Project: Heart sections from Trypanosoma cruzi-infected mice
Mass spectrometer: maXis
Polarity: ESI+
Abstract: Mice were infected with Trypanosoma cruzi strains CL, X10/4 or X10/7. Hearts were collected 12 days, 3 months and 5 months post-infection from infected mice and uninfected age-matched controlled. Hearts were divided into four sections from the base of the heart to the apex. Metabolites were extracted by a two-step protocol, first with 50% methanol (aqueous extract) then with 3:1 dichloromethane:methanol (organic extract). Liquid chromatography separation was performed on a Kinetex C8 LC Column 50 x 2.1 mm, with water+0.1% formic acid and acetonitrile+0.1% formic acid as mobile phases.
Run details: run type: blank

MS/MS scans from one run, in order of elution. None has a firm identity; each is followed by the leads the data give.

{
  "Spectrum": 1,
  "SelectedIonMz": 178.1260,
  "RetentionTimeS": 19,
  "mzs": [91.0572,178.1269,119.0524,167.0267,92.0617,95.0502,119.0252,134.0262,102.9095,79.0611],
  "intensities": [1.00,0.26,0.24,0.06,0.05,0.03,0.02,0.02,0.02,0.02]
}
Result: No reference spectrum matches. Candidate ion formulas, none certain: C8H20NOS+ (46% of fragment height). Precursor loses C3H9N to 119.0524.

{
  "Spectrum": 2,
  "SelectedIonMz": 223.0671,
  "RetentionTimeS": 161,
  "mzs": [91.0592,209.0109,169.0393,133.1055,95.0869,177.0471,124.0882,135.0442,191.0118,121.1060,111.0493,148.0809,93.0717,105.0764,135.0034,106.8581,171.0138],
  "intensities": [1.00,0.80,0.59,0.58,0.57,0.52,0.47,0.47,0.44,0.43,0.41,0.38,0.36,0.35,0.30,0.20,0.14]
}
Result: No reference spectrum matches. No formula scored well.

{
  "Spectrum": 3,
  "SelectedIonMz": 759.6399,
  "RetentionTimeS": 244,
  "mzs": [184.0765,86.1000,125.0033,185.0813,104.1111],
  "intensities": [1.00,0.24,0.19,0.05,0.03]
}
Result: Likely the lipid SM 38:1;O2 (C43H87N2O6P, [M+H]+). A better scan would help confirm this.

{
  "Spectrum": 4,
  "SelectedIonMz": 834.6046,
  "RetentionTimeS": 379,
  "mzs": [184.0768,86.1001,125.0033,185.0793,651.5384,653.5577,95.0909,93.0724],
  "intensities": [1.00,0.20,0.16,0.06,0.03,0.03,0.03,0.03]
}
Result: [M+H]+ of PC 40:6, C48H84NO8P. A better scan would help confirm this.
